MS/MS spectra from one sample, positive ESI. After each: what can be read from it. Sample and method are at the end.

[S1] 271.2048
strong (>30%): 81.0700 [C6H9+] 95.0855 [C7H11+] 97.0648 [C6H9O+] 109.0648 [C7H9O+] 109.1013 [C8H13+] 121.1008 [C9H13+] 149.1327 [C11H17+] 175.1483 [C13H19+ (C6H8O lost)] 211.1075 253.1953 [C19H25+ (H2O lost)] 271.2051 [precursor]
medium (5-30%): 130.0499 147.1167 [C11H15+] 161.1324 [C12H17+]
Call: The ion is C19H27O+. May be an in-source fragment. Estimated probability 1.00. tR 255 s.

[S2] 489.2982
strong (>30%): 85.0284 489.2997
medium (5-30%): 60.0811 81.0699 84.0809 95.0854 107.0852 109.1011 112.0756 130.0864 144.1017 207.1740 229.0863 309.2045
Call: By mass alone: 144.1017 C7H14NO2+, 130.0864 C6H12NO2+, 112.0756 C6H10NO+, 109.1011 C8H13+, 107.0852 C8H11+, 95.0854 C7H11+, 85.0284 C4H5O2+, 84.0809 C5H10N+, 81.0699 C6H9+, 60.0811 C3H10N+. Often a marker: 85.0284 (the acylcarnitine marker); isomers are possible. Candidate ion formulas, none certain: C24H45N2O6S+ (score 0.28, explains 100%). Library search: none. tR 260 s.

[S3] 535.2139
strong (>30%): 359.1820 [C19H28NaO5+]
medium (5-30%): 341.2083 [C20H30NaO3+] 357.2401 [C21H34NaO3+] 358.2426 359.2198 360.1861 476.2065
weak (<5%): 62.0604 81.0699 95.0854 109.1005 305.2466 341.1710 431.7161
Call: Likely formula C25H36O11 ([M+Na]+, ion C25H36NaO11+). Estimated probability 0.82. tR 260 s.

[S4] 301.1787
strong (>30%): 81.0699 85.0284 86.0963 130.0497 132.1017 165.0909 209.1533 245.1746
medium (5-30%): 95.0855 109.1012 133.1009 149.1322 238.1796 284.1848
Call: By mass alone: 149.1322 C11H17+, 133.1009 C10H13+, 109.1012 C8H13+, 95.0855 C7H11+, 86.0963 C5H12N+, 85.0284 C4H5O2+, 81.0699 C6H9+. Often a marker: 86.0963 (leucine or isoleucine immonium); isomers are possible. No formula scored well. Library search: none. tR 260 s.

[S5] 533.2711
strong (>30%): 357.2406 [C21H34NaO3+] 533.2710 [precursor]
medium (5-30%): 62.0603 81.0700 [C6H9+] 95.0855 [C7H11+] 107.0857 [C8H11+] 111.0440 [C6H7O2+] 121.1014 [C9H13+] 135.1169 [C10H15+] 199.0200 303.2288 [C18H32NaO2+] 321.2426 [C20H33O3+] 322.2746 357.2036 [C20H30NaO4+]
Call: Ion formula probably C27H42NaO9+. Estimated probability 0.87. tR 262 s.

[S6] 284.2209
strong (>30%): 61.0400 93.0698 [C7H9+] 205.1594 [C14H21O+ (C2H9NO2 lost)] 224.2011 [C14H26NO+ (C2H4O2 lost)] 265.1795 284.2209 [precursor]
medium (5-30%): 67.0547 [C5H7+] 79.0543 [C6H7+] 81.0699 [C6H9+] 89.0595 95.0855 [C7H11+] 219.1747 [C15H23O+ (CH7NO2 lost)] 220.1778 247.1693
Call: Ion formula probably C16H30NO3+. Estimated probability 0.61. tR 262 s.

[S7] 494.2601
strong (>30%): 115.0754 [C6H11O2+] 133.1013 [C10H13+] 169.1221 [C10H17O2+]
medium (5-30%): 61.0400 69.0702 [C5H9+] 81.0700 [C6H9+] 95.0853 [C7H11+] 97.0645 [C6H9O+] 107.0855 [C8H11+] 109.1010 [C8H13+] 121.1011 [C9H13+] 151.1118 [C10H15O+] 165.0911 [C10H13O2+] 187.1326 [C10H19O3+]
Call: Likely formula C22H36O11 ([M+NH4]+, ion C22H40NO11+). Estimated probability 0.76. tR 263 s.

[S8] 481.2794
strong (>30%): 69.0701 [C5H9+] 81.0700 [C6H9+] 93.0699 [C7H9+] 95.0855 [C7H11+] 107.0854 [C8H11+] 109.1012 [C8H13+] 119.0854 [C9H11+] 121.1011 [C9H13+] 123.1167 [C9H15+] 133.1011 [C10H13+] 135.1167 [C10H15+] 149.1326 [C11H17+] 205.1952 [C15H25+] 251.2001 [C16H27O2+]
Call: Ion formula probably C26H41O8+. Another ion of the same compound would help confirm this. Estimated probability 0.58. tR 263 s.

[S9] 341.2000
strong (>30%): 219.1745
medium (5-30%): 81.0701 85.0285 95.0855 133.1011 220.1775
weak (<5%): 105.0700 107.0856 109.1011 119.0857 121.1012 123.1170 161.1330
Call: By mass alone: 133.1011 C10H13+, 95.0855 C7H11+, 85.0285 C4H5O2+, 81.0701 C6H9+. No formula scored well. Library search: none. tR 263 s.

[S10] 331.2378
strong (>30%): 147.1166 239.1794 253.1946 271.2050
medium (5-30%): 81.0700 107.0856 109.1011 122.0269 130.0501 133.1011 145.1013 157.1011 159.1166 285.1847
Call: By mass alone: 159.1166 C12H15+, 157.1011 C12H13+, 147.1166 C11H15+, 145.1013 C11H13+, 133.1011 C10H13+, 130.0501 C5H8NO3+, 109.1011 C8H13+, 107.0856 C8H11+, 81.0700 C6H9+. Candidate ion formulas, none certain: C20H31N2O2+ (score 0.44, explains 86%). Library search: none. tR 263 s.

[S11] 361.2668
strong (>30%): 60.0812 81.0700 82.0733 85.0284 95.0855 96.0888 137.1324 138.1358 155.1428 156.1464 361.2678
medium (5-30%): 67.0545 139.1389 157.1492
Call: By mass alone: 137.1324 C10H17+, 95.0855 C7H11+, 85.0284 C4H5O2+, 81.0700 C6H9+, 67.0545 C5H7+, 60.0812 C3H10N+. Often a marker: 85.0284 (the acylcarnitine marker); isomers are possible. No formula scored well. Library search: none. tR 264 s.

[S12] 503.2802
strong (>30%): 85.0285 [C4H5O2+] 162.1124 [C7H16NO3+]
medium (5-30%): 60.0812 [C3H10N+] 81.0701 [C6H9+] 103.0387 [C4H7O3+] 114.0662 122.0274 [C3H8NO2S+] 130.0861 [C6H12NO2+] 144.1017 [C7H14NO2+] 207.1015 [C12H15O3+] 281.1738 [C16H25O4+] 503.2790 [precursor]
weak (<5%): 95.0854 [C7H11+] 249.1850
Call: Ion formula probably C24H43N2O7S+. Estimated probability 0.67. tR 265 s.
Possible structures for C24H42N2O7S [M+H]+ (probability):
CCCCCCCC=CC(CC(=O)OC(CC(=O)[O-])C[N+](C)(C)C)SCC(NC(C)=O)C(=O)O (in silico): 10%
CCCCCCCC=CC(CC(=O)OC(CCC(=O)[O-])[N+](C)(C)C)SCC(NC(C)=O)C(=O)O (in silico): 4%
not listed: 86%

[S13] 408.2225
strong (>30%): 137.1325 [C10H17+] 155.1430 [C10H19O+] 215.1643 [C12H23O3+]
medium (5-30%): 81.0700 [C6H9+] 95.0855 [C7H11+] 114.0662
weak (<5%): 67.0545 138.1360 156.1466 161.1330 197.1534 [C12H21O2+] 216.1676
Call: Likely formula C18H30O9 ([M+NH4]+, ion C18H34NO9+). Estimated probability 0.82. tR 265 s.

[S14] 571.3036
strong (>30%): 58.0656 [C3H8N+] 59.0734 85.0285 [C4H5O2+] 144.1018 [C7H14NO2+] 214.9646 232.9751 [C7H5O7S+] 243.1458 256.9856 [C8H5N2O6S+] 299.2362 [C21H31O+] 392.2818 [C20H42NO4S+]
medium (5-30%): 60.0812 [C3H10N+] 197.0808 [C10H13O4+] 394.2957 [C23H40NO4+] 442.2598
Call: Ion formula probably C28H47N2O8S+. Estimated probability 0.61. tR 268 s.

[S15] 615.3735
strong (>30%): 385.3100 [C26H41O2+]
medium (5-30%): 95.0855 [C7H11+] 129.0908 [C7H13O2+] 141.0182 [C6H5O4+] 159.1175 [C12H15+] 197.0810 [C10H13O4+] 201.1640 [C15H21+] 213.1638 [C16H21+] 227.1793 [C17H23+] 253.1952 [C19H25+] 349.2922 367.3002 386.3136 403.3197 [C26H43O3+]
Call: Likely formula C32H54O11 ([M+H]+, ion C32H55O11+). Likely class: Steroids and steroid derivatives. Estimated probability 0.87. tR 268 s.

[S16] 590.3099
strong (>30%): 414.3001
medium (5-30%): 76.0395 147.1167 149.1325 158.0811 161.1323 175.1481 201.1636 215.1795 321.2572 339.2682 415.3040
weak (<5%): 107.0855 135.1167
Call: Candidate ion formulas, none certain: C35H44NO7+ (score 0.54, explains 91%); C27H48N3O9S+ (score 0.13, explains 100%); C28H49NO10P+ (score 0.08, explains 97%). Under C35H44NO7+: main product ions: 339.2682 C24H35O+, 321.2572 C24H33+, 215.1795 C16H23+, 201.1636 C15H21+, 175.1481 C13H19+, 161.1323 C12H17+, 158.0811 C7H12NO3+, 149.1325 C11H17+, 147.1167 C11H15+, 135.1167 C10H15+, 107.0855 C8H11+, 76.0395 C2H6NO2+. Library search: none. tR 270 s.

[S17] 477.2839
strong (>30%): 283.2414 [C21H31+]
medium (5-30%): 95.0854 [C7H11+] 114.0660 119.0856 [C9H11+] 121.1013 [C9H13+] 135.1169 [C10H15+] 141.0180 [C6H5O4+] 147.1166 [C11H15+] 161.1326 [C12H17+] 173.1320 [C13H17+] 175.1482 [C13H19+] 187.1481 [C14H19+] 284.2448 301.2525 [C21H33O+]
Call: Ion formula probably C27H41O7+. Estimated probability 0.72. tR 270 s.

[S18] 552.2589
strong (>30%): 85.0284 [C4H5O2+] 454.2925 [C26H41NNaO4+ (H2O4S lost)]
medium (5-30%): 85.0400 95.0859 [C7H11+] 119.0864 214.9641 232.9740 [C7H5O7S+]
weak (<5%): 81.0699 109.1013 [C8H13+] 114.0664 123.1170 [C9H15+] 130.0862 [C6H12NO2+] 238.9867 455.2962
Call: Likely formula C26H43NO8S ([M+Na]+, ion C26H43NNaO8S+). Likely class: Steroids and steroid derivatives. Another ion of the same compound would help confirm this. Estimated probability 0.86. tR 271 s.

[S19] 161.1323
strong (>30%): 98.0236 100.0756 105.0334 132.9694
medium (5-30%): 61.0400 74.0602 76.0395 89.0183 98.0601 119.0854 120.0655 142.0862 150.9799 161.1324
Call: The ion is C12H17+. A better scan would help confirm this. Some main peaks are unassigned, so the spectrum may be mixed. tR 272 s.

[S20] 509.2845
strong (>30%): 61.0400 255.2105 [C19H27+] 273.2211 [C19H29O+]
medium (5-30%): 114.0662 141.0181 [C6H5O4+] 145.1012 [C11H13+] 147.1167 [C11H15+] 159.1166 [C12H15+] 161.1328 [C12H17+] 173.1323 [C13H17+] 256.2133 274.2227 333.2530 [C20H33N2O2+]
weak (<5%): 107.0853 [C8H11+]
Call: Likely formula C26H40N2O8 ([M+H]+, ion C26H41N2O8+). Estimated probability 0.80. tR 273 s.

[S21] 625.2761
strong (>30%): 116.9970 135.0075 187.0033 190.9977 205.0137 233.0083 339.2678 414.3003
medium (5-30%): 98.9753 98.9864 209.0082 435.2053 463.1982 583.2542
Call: No formula scored well. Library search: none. tR 274 s.

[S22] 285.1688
strong (>30%): 107.0854 [C8H11+] 109.1012 [C8H13+] 133.1010 [C10H13+] 151.1118 [C10H15O+] 169.1222 [C10H17O2+]
medium (5-30%): 61.0400 67.0546 [C5H7+] 71.0495 [C4H7O+] 81.0700 [C6H9+] 85.0284 [C4H5O2+] 91.0541 [C7H7+] 93.0696 [C7H9+] 99.0441 [C5H7O2+] 105.0700 [C8H9+]
Call: Ion formula probably C15H25O5+. Estimated probability 0.59. tR 275 s.

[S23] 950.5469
strong (>30%): 141.0181 [C6H5O4+] 255.2104 [C19H27+] 273.2208 [C19H29O+]
medium (5-30%): 145.1015 [C11H13+] 147.1166 [C11H15+] 159.0285 [C6H7O5+] 199.1486 [C15H19+] 256.2138 274.2242 291.2310 [C19H31O2+] 431.2426 [C25H35O6+]
weak (<5%): 135.1168 159.1166 [C12H15+] 161.1324 [C12H17+]
Call: [2M+NH4]+ of C25H38O8; a weak lead is Androsterone glucuronide, CC12CCC3C(CCC4CC(OC5OC(C(=O)O)C(O)C(O)C5O)CCC43C)C1CCC2=O or something close to it. Another ion of the same compound would help confirm this. Estimated probability 0.68. tR 276 s.

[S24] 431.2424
strong (>30%): 145.1013 [C11H13+] 147.1169 [C11H15+] 161.1322 [C12H17+] 255.2107 [C19H27+]
medium (5-30%): 76.0395 81.0701 [C6H9+] 95.0856 [C7H11+] 107.0854 [C8H11+] 119.0855 [C9H11+] 121.1011 [C9H13+] 133.1009 [C10H13+] 159.1171 [C12H15+] 339.2698 414.2975
Call: Likely Androsterone glucuronide, CC12CCC3C(CCC4CC(OC5OC(C(=O)O)C(O)C(O)C5O)CCC43C)C1CCC2=O or a close isomer (C25H38O8, [M+H-2H2O]+). Likely class: Steroids and steroid derivatives. Estimated probability 0.79. tR 277 s.
Possible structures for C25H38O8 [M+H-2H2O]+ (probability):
Androsterone glucuronide, CC12CCC3C(CCC4CC(OC5OC(C(=O)O)C(O)C(O)C5O)CCC43C)C1CCC2=O: 79%
5alpha-dihydrotestosterone 17-O-(beta-glucuronate), CC12CCC(=O)CC1CCC1C2CCC2(C)C(OC3OC(C(=O)O)C(O)C(O)C3O)CCC12: 6%
not listed: 15%

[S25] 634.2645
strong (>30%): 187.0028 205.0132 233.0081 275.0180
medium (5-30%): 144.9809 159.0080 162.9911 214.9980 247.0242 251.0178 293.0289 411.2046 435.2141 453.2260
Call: Candidate ion formulas, none certain: C30H45NNaO10S+ (score 0.17, explains 100%). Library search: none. tR 286 s.

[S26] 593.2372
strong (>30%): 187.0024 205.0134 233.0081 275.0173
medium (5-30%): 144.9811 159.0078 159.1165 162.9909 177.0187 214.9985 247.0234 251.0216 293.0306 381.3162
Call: By mass alone: 159.1165 C12H15+. Candidate ion formulas, none certain: C28H44NaO8P2+ (score 0.24, explains 97%). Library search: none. tR 287 s.

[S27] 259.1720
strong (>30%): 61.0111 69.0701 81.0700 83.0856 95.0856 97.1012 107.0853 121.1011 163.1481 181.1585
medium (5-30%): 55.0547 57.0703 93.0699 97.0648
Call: Candidate ion formulas, none certain: C14H27O2S+ (score 0.58, explains 92%). Under C14H27O2S+: fragments: 181.1585 C12H21O+, 163.1481 C12H19+, 121.1011 C9H13+, 107.0853 C8H11+, 97.1012 C7H13+, 97.0648 C6H9O+, 95.0856 C7H11+, 93.0699 C7H9+, 83.0856 C6H11+, 81.0700 C6H9+, 69.0701 C5H9+, 61.0111 C2H5S+, 57.0703 C4H9+, 55.0547 C4H7+. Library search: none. tR 287 s.

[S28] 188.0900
strong (>30%): 84.9596 100.0756 [C5H10NO+ (C3H4O3 lost)] 114.0549 [C5H8NO2+ (C3H6O2 lost)] 128.0707 [C6H10NO2+ (C2H4O2 lost)] 142.0864 [C7H12NO2+ (CH2O2 lost)] 146.0815 [C6H12NO3+ (C2H2O lost)] 147.0246 170.0806 [C8H12NO3+ (H2O lost)] 188.0917 [precursor]
medium (5-30%): 82.0652 [C5H8N+] 84.0444 [C4H6NO+] 86.0601 [C4H8NO+] 88.0215 119.0299
Call: Likely formula C8H13NO4 ([M+H]+, ion C8H14NO4+). Estimated probability 0.79. tR 288 s.

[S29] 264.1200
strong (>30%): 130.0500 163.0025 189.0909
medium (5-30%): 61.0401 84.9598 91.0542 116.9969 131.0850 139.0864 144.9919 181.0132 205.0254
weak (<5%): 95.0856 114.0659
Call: Precursor loses C8H13NO5 to 61.0401. By mass alone: 139.0864 C7H11N2O+, 130.0500 C5H8NO3+, 91.0542 C7H7+. No formula scored well. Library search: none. tR 289 s.

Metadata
Organism or sample type: Homo sapiens
Instrument: Q Exactive
Preparation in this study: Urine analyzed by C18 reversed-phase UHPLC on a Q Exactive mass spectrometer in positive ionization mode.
Clinical group: type 1 diabetes
Material: urine
Method: C18 RP-UHPLC positive mode, Q Exactive
Title: SEED Grants - - Urine
